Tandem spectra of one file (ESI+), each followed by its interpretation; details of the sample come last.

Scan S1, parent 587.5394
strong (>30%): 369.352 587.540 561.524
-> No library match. Ranked ion formulas (unconfirmed): C39H71O3+ 0.84. Top candidate: [M+H]+ of C39H70O3. Under C39H71O3+: main product ions: 561.524 C37H69O3+, 369.352 C27H45+. tR 10.8 min.

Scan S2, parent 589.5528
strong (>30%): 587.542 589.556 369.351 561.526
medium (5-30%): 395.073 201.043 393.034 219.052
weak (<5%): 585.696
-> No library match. Ranked ion formulas (unconfirmed): C39H73O3+ 0.12. tR 10.8 min.

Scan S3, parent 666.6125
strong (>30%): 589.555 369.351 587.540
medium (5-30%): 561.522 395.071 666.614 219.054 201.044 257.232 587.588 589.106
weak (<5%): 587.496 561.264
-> Likely inorganic or metal-containing ion. Confidence 0.80. tR 10.8 min.

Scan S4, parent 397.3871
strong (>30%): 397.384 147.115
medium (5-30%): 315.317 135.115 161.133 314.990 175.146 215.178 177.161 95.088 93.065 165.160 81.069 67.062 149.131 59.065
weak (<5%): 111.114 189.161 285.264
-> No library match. Formula: undetermined. Low-mass fragments fit 161.133 C12H17+, 81.069 C6H9+. tR 10.8 min.

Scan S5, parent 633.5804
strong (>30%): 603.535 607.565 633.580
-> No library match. Ranked ion formulas (unconfirmed): C41H77O4+ 0.63. Top candidate: [M+H]+ of C41H76O4. Under C41H77O4+: main product ions: 607.565 C39H75O4+, 603.535 C39H71O4+. tR 10.8 min.

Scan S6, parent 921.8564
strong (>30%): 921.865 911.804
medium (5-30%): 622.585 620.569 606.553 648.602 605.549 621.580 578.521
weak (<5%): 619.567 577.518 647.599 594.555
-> Tentative composition C57H113N2O6+. This ion alone may not settle the call. tR 11.0 min.

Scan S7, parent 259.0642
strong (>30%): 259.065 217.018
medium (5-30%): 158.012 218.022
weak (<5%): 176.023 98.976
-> Likely iron adduct ion: FeC13H17NO+. Confidence 0.67. tR 11.2 min.

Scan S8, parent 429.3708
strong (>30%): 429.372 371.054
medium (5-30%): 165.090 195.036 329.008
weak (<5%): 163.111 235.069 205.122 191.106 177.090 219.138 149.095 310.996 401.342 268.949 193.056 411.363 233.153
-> Likely formula C29H48O2 ([M+H]+, ion C29H49O2+). tR 12.6 min.

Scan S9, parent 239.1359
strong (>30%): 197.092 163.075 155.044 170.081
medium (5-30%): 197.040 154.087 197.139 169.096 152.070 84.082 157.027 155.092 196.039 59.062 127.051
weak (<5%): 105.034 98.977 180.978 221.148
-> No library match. Formula: undetermined. tR 13.1 min.

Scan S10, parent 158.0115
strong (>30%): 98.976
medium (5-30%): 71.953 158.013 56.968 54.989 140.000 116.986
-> Likely inorganic or metal-containing ion. Confidence 0.80. tR 13.2 min.

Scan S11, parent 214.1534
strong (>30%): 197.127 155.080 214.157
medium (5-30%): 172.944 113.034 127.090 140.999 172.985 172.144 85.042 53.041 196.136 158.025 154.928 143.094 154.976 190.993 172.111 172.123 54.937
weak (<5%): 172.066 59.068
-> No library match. Formula: undetermined. Precursor loses NH3 to 197.127, C3H9N to 155.080. Low-mass fragments fit 113.034 C4H5N2O2+. tR 13.5 min.

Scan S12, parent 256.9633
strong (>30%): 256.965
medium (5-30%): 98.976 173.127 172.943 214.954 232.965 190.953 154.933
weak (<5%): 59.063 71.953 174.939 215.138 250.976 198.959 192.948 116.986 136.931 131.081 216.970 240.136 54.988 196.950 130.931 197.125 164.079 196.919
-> Likely inorganic or metal-containing ion. Confidence 0.80. tR 13.6 min.

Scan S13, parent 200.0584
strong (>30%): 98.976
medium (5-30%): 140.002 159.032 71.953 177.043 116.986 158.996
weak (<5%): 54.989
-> Likely calcium adduct ion: CaC7H14NO3+. Confidence 0.58. tR 13.6 min.

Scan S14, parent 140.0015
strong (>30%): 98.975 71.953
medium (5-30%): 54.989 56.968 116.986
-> Likely inorganic or metal-containing ion. Confidence 0.80. tR 13.7 min.

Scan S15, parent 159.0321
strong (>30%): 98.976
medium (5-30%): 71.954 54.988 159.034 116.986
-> Likely inorganic or metal-containing ion. Confidence 0.80. tR 13.7 min.

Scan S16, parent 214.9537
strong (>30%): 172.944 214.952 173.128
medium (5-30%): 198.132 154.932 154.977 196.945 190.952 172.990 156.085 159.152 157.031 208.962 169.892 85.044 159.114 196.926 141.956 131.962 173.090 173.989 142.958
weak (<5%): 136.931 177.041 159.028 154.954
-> Likely inorganic or metal-containing ion. Confidence 0.80. tR 13.7 min.

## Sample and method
Sample origin: Rattus norvegicus
Preparation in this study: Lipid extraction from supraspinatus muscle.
Health: rotator cuff tear
Time: 0 days after surgery
Setting: right shoulder
Material: supraspinatus muscle
Study: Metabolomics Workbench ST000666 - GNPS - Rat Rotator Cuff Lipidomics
